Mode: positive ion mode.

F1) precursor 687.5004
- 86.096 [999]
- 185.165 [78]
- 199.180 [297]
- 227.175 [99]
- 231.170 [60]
Ion formula probably C34H67N6O8+. (p = 0.79). RT 2.1 min. Collision energy 50.
Chance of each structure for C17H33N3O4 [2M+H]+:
- 0.10 Leu-Leu-Val, CC(C)CC(N)C(=O)NC(CC(C)C)C(=O)NC(C(=O)O)C(C)C
- 0.03 Leu-Ile-Val, CCC(C)C(NC(=O)C(N)CC(C)C)C(=O)NC(C(=O)O)C(C)C
- 0.03 Ile-Leu-Val, CCC(C)C(N)C(=O)NC(CC(C)C)C(=O)NC(C(=O)O)C(C)C
- 0.84 something else
Peak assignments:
- 231.170: C11H23N2O3+
- 227.175: C12H23N2O2+
- 199.180: C11H23N2O+
- 185.165: C10H21N2O+
- 86.096: C5H12N+

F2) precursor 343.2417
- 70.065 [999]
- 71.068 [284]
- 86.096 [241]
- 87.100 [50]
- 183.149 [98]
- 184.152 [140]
Tentatively diprotin A, CCC(C)C(N)C(=O)N1CCCC1C(=O)NC(C(=O)O)C(C)CC or a related isomer (C17H31N3O4, [M+H]+). Likely class: Carboxylic acids and derivatives. What was isolated is the M+1 isotope of that ion. (p = 0.57). RT 2.1 min. Collision energy 50.

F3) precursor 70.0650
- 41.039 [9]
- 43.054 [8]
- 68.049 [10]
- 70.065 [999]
Ion formula C4H8N+; adduct and structure open. (p = 0.99). RT 2.1 min. Collision energy 50.
Peak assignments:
- 70.065: precursor
- 43.054: C3H7+ (loss of HCN)
- 41.039: C3H5+ (loss of CH3N)

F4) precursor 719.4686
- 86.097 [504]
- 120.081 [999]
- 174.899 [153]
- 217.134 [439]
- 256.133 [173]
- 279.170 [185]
Low-mass fragments fit 120.081 C8H10N+, 86.097 C5H12N+. RT 2.1 min. Collision energy 50.

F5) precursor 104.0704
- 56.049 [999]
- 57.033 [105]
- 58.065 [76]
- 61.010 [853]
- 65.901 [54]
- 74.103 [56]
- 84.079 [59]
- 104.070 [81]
C4H10NO2+; most likely C4H9NO2 as [M+H]+. No structure assigned. This scan alone may not settle the call. (p = 0.93). RT 2.1 min. Collision energy 50.
Peak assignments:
- 104.070: precursor
- 58.065: C3H8N+ (loss of CH2O2)
- 57.033: C3H5O+ (loss of CH5NO)
- 56.049: C3H6N+ (loss of CH4O2)

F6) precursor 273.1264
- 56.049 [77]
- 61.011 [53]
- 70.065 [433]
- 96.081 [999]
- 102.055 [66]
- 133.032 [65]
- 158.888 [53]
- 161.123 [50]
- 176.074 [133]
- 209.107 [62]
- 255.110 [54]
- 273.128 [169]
Ion formula probably C12H21N2O3S+. Likely class: Carboxylic acids and derivatives. (p = 0.68). RT 2.1 min. Collision energy 50.
Peak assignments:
- 273.128: precursor
- 176.074: C7H14NO2S+ (loss of C5H7NO)
- 133.032: C5H9O2S+ (loss of C7H12N2O)
- 102.055: C4H8NO2+ (loss of C8H13NOS)
- 96.081: C6H10N+ (loss of C6H11NO3S)
- 70.065: C4H8N+
- 61.011: C2H5S+
- 56.049: C3H6N+

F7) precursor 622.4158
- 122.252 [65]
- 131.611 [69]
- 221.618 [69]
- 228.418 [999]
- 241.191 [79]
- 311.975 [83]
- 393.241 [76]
Ion formula probably C32H56N5O7+. This scan alone may not settle the call. Some main peaks are unassigned, so the spectrum may be mixed. RT 2.1 min. Collision energy 50.

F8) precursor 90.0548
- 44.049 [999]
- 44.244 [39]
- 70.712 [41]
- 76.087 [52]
C3H8NO2+; most likely C3H7NO2 as [M+H]+. No structure assigned. This scan alone may not settle the call. (p = 0.78). RT 2.1 min. Collision energy 50.
Chance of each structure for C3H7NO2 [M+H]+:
- 0.31 Alanine, CC(N)C(=O)O
- 0.03 beta-Alanine, NCCC(=O)O
- 0.03 Sarcosine, CNCC(=O)O
- 0.63 something else
Peak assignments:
- 44.049: C2H6N+ (loss of CH2O2)

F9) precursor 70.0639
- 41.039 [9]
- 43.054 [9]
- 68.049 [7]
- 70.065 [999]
Ion formula probably C4H8N+. (p = 0.88). RT 2.1 min. Collision energy 50.
Peak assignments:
- 70.065: precursor
- 43.054: C3H7+ (loss of HCN)
- 41.039: C3H5+ (loss of CH3N)

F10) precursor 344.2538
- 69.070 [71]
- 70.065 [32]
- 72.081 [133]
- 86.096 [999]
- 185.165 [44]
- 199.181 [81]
Tentatively Leu-Ile-Val, CCC(C)C(NC(=O)C(N)CC(C)C)C(=O)NC(C(=O)O)C(C)C or a related isomer (C17H33N3O4, [M+H]+). (p = 0.52). RT 2.1 min. Collision energy 50.
Chance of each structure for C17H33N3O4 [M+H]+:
- 0.18 Ile-Ile-Val, CCC(C)C(N)C(=O)NC(C(=O)NC(C(=O)O)C(C)C)C(C)CC
- 0.07 Leu-Ile-Val, CCC(C)C(NC(=O)C(N)CC(C)C)C(=O)NC(C(=O)O)C(C)C
- 0.07 Ile-Leu-Val, CCC(C)C(N)C(=O)NC(CC(C)C)C(=O)NC(C(=O)O)C(C)C
- 0.05 Leu-Leu-Val, CC(C)CC(N)C(=O)NC(CC(C)C)C(=O)NC(C(=O)O)C(C)C
- 0.63 something else
Peak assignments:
- 199.181: C11H23N2O+ (loss of C6H11NO3)
- 185.165: C10H21N2O+ (loss of C7H13NO3)
- 86.096: C5H12N+
- 72.081: C4H10N+
- 69.070: C5H9+

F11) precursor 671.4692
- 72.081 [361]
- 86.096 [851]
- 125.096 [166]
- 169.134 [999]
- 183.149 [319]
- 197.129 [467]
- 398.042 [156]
Low-mass fragments fit 169.134 C9H17N2O+, 125.096 C8H13O+, 86.096 C5H12N+, 72.081 C4H10N+. RT 2.1 min. Collision energy 50.

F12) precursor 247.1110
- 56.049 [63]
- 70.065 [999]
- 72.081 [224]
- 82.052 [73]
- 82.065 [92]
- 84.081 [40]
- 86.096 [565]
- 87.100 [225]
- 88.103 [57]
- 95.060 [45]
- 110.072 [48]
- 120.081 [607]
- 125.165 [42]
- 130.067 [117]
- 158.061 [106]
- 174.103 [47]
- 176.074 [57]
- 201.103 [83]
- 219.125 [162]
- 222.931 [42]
Ion formula probably C10H19N2O3S+. Likely class: Carboxylic acids and derivatives. (p = 0.64) The spectrum may be mixed. RT 2.1 min. Collision energy 50.
Chance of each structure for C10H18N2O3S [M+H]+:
- 0.18 Prolyl-Methionine, CSCCC(NC(=O)C1CCCN1)C(=O)O
- 0.82 something else
Peak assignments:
- 176.074: C7H14NO2S+ (loss of C3H5NO)
- 120.081: C8H10N+ (loss of C2H9NO3S)
- 95.060: C5H7N2+ (loss of C5H12O3S)
- 86.096: C5H12N+ (loss of C5H7NO3S)
- 82.065: C5H8N+ (loss of C5H11NO3S)
- 72.081: C4H10N+ (loss of C6H9NO3S)
- 70.065: C4H8N+ (loss of C6H11NO3S)
- 56.049: C3H6N+ (loss of C7H13NO3S)

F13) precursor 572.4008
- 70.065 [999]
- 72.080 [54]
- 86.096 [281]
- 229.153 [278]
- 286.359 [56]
Ion formula probably C28H54N5O7+. This scan alone may not settle the call. (p = 0.70). RT 2.1 min. Collision energy 50.
Peak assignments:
- 86.096: C5H12N+
- 72.080: C4H10N+
- 70.065: C4H8N+

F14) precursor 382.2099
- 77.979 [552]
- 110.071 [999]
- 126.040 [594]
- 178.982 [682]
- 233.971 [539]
Ion formula C17H33KN3O4+; adduct and structure open. This ion alone may not settle the call. Some main peaks are unassigned, so the spectrum may be mixed. RT 2.1 min. Collision energy 50.

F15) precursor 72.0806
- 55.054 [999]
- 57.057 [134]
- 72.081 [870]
Ion formula C4H10N+; adduct and structure open. Possibly formed in the source. (p = 1.00). RT 2.2 min. Collision energy 50.
Peak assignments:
- 72.081: precursor
- 55.054: C4H7+ (loss of NH3)

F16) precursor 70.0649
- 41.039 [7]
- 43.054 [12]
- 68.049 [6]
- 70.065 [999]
Ion formula C4H8N+; adduct and structure open. (p = 0.99). RT 2.2 min. Collision energy 50.
Peak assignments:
- 70.065: precursor
- 43.054: C3H7+ (loss of HCN)
- 41.039: C3H5+ (loss of CH3N)

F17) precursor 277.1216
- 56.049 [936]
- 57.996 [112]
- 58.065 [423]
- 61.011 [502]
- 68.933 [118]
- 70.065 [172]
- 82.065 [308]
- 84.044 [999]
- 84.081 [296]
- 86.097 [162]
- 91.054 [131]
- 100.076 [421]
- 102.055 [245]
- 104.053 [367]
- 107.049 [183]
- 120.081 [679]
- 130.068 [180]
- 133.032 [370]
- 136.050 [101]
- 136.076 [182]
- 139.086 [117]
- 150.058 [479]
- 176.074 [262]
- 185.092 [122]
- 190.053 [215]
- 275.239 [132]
Ion formula probably C11H21N2O4S+. (p = 0.65). RT 2.2 min. Collision energy 50.
Chance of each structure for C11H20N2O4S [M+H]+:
- 0.11 CCC(=O)NC(C)C(=O)NC(CCSC)C(=O)O
- 0.04 CCC(NC(C)=O)C(=O)NC(CCSC)C(=O)O (in silico)
- 0.85 something else
Peak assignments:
- 190.053: C7H12NO3S+ (loss of C4H9NO)
- 185.092: C8H13N2O3+ (loss of C3H8OS)
- 176.074: C7H14NO2S+ (loss of C4H7NO2)
- 150.058: C5H12NO2S+ (loss of C6H9NO2)
- 139.086: C7H11N2O+ (loss of C4H10O3S)
- 136.076: C8H10NO+ (loss of C3H11NO3S)
- 133.032: C5H9O2S+ (loss of C6H12N2O2)
- 130.068: C6H12NS+ (loss of C5H9NO4)
- 120.081: C8H10N+ (loss of C3H11NO4S)
- 107.049: C7H7O+ (loss of C4H14N2O3S)
- 104.053: C4H10NS+ (loss of C7H11NO4)
- 102.055: C4H8NO2+ (loss of C7H13NO2S)
- 100.076: C5H10NO+ (loss of C6H11NO3S)
- 91.054: C7H7+ (loss of C4H14N2O4S)
- 86.097: C5H12N+ (loss of C6H9NO4S)
- 84.081: C5H10N+ (loss of C6H11NO4S)
- 84.044: C4H6NO+ (loss of C7H15NO3S)
- 82.065: C5H8N+ (loss of C6H13NO4S)
- 70.065: C4H8N+
- 61.011: C2H5S+
- 58.065: C3H8N+
- 56.049: C3H6N+

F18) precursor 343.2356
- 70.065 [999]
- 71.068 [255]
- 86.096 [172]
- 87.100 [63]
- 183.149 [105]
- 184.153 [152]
Low-mass fragments fit 86.096 C5H12N+, 70.065 C4H8N+. The spectrum may be mixed. RT 2.2 min. Collision energy 50.

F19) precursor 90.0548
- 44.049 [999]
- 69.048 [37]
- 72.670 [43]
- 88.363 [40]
C3H8NO2+; most likely C3H7NO2 as [M+H]+. No structure assigned. This scan alone may not settle the call. (p = 0.78). RT 2.2 min. Collision energy 50.
Chance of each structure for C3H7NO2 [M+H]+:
- 0.31 Alanine, CC(N)C(=O)O
- 0.69 something else
Peak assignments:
- 44.049: C2H6N+ (loss of CH2O2)

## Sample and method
Organism: Escherichia coli
MS platform: Thermo Orbitrap Exploris 240
Run details: dose: 4x MIC; strain: clinical isolate; time: 0 h; material: culture supernatant
Title: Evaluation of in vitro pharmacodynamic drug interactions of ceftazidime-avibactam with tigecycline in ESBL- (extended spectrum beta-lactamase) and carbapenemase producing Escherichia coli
